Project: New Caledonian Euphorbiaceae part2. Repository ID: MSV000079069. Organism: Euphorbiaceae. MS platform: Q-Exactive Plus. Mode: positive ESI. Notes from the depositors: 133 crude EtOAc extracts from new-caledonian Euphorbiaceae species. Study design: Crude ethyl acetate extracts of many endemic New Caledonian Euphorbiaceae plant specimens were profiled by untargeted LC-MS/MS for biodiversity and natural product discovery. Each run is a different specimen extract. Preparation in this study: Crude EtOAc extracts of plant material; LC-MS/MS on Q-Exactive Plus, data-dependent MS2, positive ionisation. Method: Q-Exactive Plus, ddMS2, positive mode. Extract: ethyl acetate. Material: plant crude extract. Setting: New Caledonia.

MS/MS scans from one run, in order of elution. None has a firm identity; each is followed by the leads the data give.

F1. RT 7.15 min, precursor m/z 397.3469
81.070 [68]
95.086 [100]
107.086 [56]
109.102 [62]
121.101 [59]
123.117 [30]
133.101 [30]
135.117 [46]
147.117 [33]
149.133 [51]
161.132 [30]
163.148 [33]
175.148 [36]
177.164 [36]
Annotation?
Fragments with one fitting formula: 163.148 C12H19+, 161.132 C12H17+, 149.133 C11H17+, 147.117 C11H15+, 135.117 C10H15+, 133.101 C10H13+, 123.117 C9H15+, 121.101 C9H13+, 109.102 C8H13+, 107.086 C8H11+, 95.086 C7H11+, 81.070 C6H9+.

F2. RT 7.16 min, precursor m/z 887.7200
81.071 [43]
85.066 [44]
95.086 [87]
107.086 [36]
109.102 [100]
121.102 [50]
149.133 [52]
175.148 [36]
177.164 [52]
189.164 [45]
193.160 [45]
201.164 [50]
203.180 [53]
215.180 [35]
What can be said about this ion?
Fragments with one fitting formula: 149.133 C11H17+, 121.102 C9H13+, 109.102 C8H13+, 107.086 C8H11+, 95.086 C7H11+, 85.066 C5H9O+, 81.071 C6H9+.

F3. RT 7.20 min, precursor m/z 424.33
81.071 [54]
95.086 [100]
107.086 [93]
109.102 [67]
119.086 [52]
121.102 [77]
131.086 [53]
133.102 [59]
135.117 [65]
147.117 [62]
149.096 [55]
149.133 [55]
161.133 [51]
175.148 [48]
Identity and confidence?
Fragments with one fitting formula: 161.133 C12H17+, 149.133 C11H17+, 149.096 C10H13O+, 147.117 C11H15+, 135.117 C10H15+, 133.102 C10H13+, 131.086 C10H11+, 121.102 C9H13+, 119.086 C9H11+, 109.102 C8H13+, 107.086 C8H11+, 95.086 C7H11+, 81.071 C6H9+.
